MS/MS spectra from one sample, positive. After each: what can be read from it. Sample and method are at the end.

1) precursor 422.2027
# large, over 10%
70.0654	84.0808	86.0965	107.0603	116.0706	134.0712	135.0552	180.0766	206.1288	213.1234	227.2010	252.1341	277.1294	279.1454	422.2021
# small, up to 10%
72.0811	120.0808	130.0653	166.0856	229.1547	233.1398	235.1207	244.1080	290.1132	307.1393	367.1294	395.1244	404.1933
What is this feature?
Tentative composition C19H28N5O6+. RT 1.8 min.

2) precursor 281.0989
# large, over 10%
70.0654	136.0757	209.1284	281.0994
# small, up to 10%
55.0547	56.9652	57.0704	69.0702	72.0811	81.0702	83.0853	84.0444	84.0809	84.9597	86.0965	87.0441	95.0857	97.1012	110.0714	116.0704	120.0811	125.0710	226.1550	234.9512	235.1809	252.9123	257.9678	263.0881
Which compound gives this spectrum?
Tentative composition C10H21N2O3S2+. The call may need more than this one scan. RT 1.7 min.
Candidates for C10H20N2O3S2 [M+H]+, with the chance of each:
  H-met-met-oh, CSCCC(N)C(=O)NC(CCSC)C(=O)O (41%)
  not listed (59%)

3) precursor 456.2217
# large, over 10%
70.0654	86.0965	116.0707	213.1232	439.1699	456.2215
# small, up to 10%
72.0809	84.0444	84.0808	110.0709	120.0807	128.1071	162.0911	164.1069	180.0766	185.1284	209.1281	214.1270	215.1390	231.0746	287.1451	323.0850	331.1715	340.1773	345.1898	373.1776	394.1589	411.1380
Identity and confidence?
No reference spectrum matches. Formula: undetermined. Fragments with one fitting formula: 116.0707 C5H10NO2+, 86.0965 C5H12N+, 70.0654 C4H8N+. Possible markers: 86.0965 (leucine or isoleucine immonium), 70.0654 (proline immonium). RT 1.9 min.

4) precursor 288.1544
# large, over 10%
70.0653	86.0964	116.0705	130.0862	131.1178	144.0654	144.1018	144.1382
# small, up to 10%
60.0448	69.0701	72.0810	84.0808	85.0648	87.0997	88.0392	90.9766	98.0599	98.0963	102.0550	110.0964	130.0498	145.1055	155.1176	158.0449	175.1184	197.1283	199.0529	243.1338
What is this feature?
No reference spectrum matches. Formula candidates: C12H22N3O5+, score 0.16. Fragments with one fitting formula: 144.1018 C7H14NO2+, 130.0862 C6H12NO2+, 86.0964 C5H12N+. Possible markers: 86.0964 (leucine or isoleucine immonium). RT 1.5 min.

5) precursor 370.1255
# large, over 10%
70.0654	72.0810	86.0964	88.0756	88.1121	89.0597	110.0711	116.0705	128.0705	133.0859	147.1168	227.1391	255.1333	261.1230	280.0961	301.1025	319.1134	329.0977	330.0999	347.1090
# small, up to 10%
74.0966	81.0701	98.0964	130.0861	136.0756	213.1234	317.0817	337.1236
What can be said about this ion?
Fragments: 89.0597 C4H9O2+, 88.1121 C5H14N+, 70.0654 C4H8N+. Tentative composition C18H21NNaO6+. RT 1.3 min.

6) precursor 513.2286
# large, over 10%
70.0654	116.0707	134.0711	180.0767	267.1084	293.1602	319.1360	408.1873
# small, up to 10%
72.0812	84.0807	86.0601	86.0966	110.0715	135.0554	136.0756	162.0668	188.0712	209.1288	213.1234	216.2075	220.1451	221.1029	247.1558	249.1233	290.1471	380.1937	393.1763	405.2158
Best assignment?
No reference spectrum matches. Formula: undetermined. Fragments with one fitting formula: 134.0711 C7H8N3+, 116.0707 C5H10NO2+, 70.0654 C4H8N+. RT 1.0 min.

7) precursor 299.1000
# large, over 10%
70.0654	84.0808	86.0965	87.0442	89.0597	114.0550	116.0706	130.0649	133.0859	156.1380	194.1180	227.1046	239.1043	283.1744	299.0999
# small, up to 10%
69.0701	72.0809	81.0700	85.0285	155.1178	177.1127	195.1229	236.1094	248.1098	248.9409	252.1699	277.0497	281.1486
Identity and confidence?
Tentative composition C14H16N2NaO4+. This ion alone may not settle the call. RT 1.8 min.

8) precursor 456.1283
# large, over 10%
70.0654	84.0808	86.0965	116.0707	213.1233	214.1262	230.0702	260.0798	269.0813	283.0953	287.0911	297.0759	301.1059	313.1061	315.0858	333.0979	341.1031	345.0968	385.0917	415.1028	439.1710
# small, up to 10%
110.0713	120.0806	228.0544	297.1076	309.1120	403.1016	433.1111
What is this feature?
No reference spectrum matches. Formula: undetermined. Fragments with one fitting formula: 116.0707 C5H10NO2+, 86.0965 C5H12N+, 70.0654 C4H8N+. Possible markers: 86.0965 (leucine or isoleucine immonium), 70.0654 (proline immonium). RT 1.7 min.

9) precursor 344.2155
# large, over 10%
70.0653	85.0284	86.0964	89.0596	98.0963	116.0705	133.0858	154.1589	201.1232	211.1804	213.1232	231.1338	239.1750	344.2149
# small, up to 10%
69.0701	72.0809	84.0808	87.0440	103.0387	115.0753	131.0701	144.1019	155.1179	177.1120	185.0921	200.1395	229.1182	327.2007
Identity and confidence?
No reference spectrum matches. Formula: undetermined. Fragments with one fitting formula: 154.1589 C10H20N+, 116.0705 C5H10NO2+, 86.0964 C5H12N+. Possible markers: 86.0964 (leucine or isoleucine immonium). RT 1.7 min.

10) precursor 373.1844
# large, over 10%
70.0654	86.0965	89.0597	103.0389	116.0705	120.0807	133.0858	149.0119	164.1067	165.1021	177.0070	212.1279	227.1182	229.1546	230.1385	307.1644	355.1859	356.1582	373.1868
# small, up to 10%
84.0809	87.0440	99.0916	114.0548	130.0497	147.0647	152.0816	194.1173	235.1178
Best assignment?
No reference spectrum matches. Formula: undetermined. Losses from the precursor: NH3 to 356.1582. Fragments with one fitting formula: 116.0705 C5H10NO2+, 103.0389 C4H7O3+, 70.0654 C4H8N+. Possible markers: 70.0654 (proline immonium). RT 1.2 min.

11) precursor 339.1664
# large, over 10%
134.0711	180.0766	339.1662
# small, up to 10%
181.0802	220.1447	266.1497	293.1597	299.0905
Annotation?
Assigned ions: 180.0766 C8H10N3O2+, 134.0711 C7H8N3+. Tentative composition C15H23N4O5+. RT 1.6 min.

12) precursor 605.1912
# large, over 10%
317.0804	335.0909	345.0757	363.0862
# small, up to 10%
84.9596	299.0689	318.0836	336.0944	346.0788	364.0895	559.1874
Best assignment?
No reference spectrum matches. Formula candidates: C35H29N2O8+, score 0.50. The first would be C35H28N2O8 as [M+H]+. RT 1.2 min.

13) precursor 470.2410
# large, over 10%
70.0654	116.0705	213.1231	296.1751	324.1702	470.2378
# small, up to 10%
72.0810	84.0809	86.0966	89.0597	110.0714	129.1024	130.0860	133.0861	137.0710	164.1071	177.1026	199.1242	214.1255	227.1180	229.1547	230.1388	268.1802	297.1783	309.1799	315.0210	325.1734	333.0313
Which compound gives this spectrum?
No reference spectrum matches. Formula: undetermined. Fragments with one fitting formula: 116.0705 C5H10NO2+, 86.0966 C5H12N+, 70.0654 C4H8N+. Possible markers: 70.0654 (proline immonium). RT 1.8 min.

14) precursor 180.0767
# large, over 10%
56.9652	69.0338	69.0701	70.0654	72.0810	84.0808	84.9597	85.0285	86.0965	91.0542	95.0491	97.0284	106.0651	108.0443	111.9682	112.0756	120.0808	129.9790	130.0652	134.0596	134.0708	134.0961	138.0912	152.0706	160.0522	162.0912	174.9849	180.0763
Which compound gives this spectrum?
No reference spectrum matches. Formula: undetermined. Losses from the precursor: CH2O2 to 134.0708. Fragments with one fitting formula: 134.0708 C7H8N3+, 130.0652 C9H8N+, 108.0443 C6H6NO+. Possible markers: 130.0652 (indole methylene). RT 1.7 min.

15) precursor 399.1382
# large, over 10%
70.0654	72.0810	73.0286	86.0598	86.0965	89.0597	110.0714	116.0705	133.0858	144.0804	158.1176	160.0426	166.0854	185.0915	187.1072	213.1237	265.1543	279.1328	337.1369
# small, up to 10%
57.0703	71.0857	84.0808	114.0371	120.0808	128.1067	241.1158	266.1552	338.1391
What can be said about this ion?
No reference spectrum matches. Formula candidates: C11H24N6O8P+, score 0.59; C17H23N2O9+, score 0.29. The first would be C11H23N6O8P as [M+H]+. If C11H24N6O8P+: fragments: 337.1369 C10H22N6O5P+, 116.0705 C5H10NO2+, 89.0597 C4H9O2+, 86.0965 C5H12N+, 73.0286 C3H5O2+, 70.0654 C4H8N+. RT 1.6 min.

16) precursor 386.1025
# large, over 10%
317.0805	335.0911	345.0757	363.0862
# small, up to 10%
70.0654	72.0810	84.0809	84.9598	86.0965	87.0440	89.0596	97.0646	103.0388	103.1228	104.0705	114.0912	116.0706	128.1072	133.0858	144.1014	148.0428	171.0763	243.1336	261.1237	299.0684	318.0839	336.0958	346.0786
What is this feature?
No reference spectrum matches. Formula candidates: C18H21NNaO5S+, score 0.09. Fragments with one fitting formula: 86.0965 C5H12N+, 70.0654 C4H8N+. RT 1.4 min.

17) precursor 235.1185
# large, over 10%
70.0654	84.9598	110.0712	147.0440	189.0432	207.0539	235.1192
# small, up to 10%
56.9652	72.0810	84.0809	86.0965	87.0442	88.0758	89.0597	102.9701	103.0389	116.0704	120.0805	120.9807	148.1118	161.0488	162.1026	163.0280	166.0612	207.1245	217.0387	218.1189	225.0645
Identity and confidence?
Tentative composition C11H15N4O2+. Class: Carboxylic acids and derivatives. RT 1.5 min.

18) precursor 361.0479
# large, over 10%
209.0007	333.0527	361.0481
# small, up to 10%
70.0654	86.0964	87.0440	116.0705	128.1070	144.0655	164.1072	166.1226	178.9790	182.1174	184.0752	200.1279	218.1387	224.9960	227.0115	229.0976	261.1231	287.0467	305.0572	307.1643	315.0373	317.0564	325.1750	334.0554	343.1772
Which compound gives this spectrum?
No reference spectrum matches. Formula: undetermined. Losses from the precursor: CO to 333.0527. Fragments with one fitting formula: 86.0964 C5H12N+. RT 1.2 min.

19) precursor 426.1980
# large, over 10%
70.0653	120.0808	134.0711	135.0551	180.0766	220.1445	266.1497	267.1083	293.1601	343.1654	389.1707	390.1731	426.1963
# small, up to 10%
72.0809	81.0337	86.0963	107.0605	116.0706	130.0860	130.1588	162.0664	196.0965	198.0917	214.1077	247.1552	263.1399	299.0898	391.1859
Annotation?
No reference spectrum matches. Formula candidates: C18H28N5O7+, score 0.22. Fragments with one fitting formula: 134.0711 C7H8N3+, 120.0808 C8H10N+, 70.0653 C4H8N+. Possible markers: 70.0653 (proline immonium). RT 1.5 min.

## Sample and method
Species: Homo sapiens
MS platform: Q Exactive
Study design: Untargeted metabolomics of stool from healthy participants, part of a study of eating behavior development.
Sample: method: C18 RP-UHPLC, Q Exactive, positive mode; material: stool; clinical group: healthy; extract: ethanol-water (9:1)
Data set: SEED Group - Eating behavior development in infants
